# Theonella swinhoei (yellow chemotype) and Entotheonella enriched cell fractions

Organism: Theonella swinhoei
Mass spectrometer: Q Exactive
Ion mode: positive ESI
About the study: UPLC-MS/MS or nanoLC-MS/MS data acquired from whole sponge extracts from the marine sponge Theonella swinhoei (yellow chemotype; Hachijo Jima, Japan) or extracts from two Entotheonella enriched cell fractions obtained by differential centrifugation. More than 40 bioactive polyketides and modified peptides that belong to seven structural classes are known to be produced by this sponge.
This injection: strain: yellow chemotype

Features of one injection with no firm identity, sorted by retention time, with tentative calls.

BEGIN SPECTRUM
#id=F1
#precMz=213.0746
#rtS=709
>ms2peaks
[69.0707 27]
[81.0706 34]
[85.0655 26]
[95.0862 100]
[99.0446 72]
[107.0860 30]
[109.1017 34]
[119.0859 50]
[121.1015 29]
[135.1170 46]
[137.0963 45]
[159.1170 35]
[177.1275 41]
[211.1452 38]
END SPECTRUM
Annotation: By mass alone: 109.1017 C8H13+, 107.0860 C8H11+, 99.0446 C5H7O2+, 95.0862 C7H11+, 85.0655 C5H9O+, 81.0706 C6H9+, 69.0707 C5H9+. No formula scored well. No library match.

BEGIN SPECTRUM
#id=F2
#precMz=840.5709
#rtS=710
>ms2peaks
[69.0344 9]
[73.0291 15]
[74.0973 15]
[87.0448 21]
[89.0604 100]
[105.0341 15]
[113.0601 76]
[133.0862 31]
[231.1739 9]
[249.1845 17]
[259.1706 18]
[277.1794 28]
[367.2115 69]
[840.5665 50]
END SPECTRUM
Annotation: By mass alone: 89.0604 C4H9O2+, 87.0448 C4H7O2+, 74.0973 C4H12N+, 73.0291 C3H5O2+, 69.0344 C4H5O+. Often a marker: 89.0604 (polyethylene glycol unit); isomers are possible. No formula scored well. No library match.

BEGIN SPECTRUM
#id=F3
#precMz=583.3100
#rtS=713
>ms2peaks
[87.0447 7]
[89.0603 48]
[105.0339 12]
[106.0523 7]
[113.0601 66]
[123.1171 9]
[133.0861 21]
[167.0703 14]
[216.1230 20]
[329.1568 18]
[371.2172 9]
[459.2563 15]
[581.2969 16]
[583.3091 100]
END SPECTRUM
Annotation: By mass alone: 123.1171 C9H15+, 89.0603 C4H9O2+, 87.0447 C4H7O2+. Often a marker: 89.0603 (polyethylene glycol unit); isomers are possible. No formula scored well. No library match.

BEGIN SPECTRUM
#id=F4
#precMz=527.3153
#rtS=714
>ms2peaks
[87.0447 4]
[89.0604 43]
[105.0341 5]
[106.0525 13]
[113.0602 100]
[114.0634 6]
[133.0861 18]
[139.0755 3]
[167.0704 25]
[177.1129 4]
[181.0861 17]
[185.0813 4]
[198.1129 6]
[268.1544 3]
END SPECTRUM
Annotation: By mass alone: 113.0602 C6H9O2+, 89.0604 C4H9O2+. Often a marker: 89.0604 (polyethylene glycol unit); isomers are possible. Tentative formulas, best first: C27H47N2O6S+ 0.47. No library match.

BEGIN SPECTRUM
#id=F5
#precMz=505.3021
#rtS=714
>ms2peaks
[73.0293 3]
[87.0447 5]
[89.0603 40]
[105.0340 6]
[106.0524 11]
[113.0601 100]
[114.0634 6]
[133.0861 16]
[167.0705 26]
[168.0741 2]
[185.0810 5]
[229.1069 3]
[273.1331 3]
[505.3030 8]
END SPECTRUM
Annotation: By mass alone: 89.0603 C4H9O2+, 87.0447 C4H7O2+. Often a marker: 89.0603 (polyethylene glycol unit); isomers are possible. Tentative formulas, best first: C26H41N4O6+ 0.11. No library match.

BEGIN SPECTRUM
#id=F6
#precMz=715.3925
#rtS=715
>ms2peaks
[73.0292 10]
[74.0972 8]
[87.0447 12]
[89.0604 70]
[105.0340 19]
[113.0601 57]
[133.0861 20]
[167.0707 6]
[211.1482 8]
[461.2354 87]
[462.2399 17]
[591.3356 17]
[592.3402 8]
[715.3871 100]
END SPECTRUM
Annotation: By mass alone: 89.0604 C4H9O2+, 87.0447 C4H7O2+, 74.0972 C4H12N+, 73.0292 C3H5O2+. Often a marker: 89.0604 (polyethylene glycol unit); isomers are possible. No formula scored well. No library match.

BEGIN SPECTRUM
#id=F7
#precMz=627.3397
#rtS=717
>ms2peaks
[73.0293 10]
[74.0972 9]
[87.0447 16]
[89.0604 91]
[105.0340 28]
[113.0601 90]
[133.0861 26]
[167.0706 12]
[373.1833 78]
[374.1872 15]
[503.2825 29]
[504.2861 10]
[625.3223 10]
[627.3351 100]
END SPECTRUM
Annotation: By mass alone: 89.0604 C4H9O2+, 87.0447 C4H7O2+, 74.0972 C4H12N+, 73.0293 C3H5O2+. Often a marker: 89.0604 (polyethylene glycol unit); isomers are possible. No formula scored well. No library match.

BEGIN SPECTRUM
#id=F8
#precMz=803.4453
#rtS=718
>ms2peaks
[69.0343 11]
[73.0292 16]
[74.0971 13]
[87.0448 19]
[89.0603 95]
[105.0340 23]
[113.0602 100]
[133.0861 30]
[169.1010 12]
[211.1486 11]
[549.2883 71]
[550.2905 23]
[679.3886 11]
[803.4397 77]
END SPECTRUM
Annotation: By mass alone: 169.1010 C13H13+, 113.0602 C6H9O2+, 89.0603 C4H9O2+, 87.0448 C4H7O2+, 74.0971 C4H12N+, 73.0292 C3H5O2+, 69.0343 C4H5O+. Often a marker: 89.0603 (polyethylene glycol unit); isomers are possible. No formula scored well. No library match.
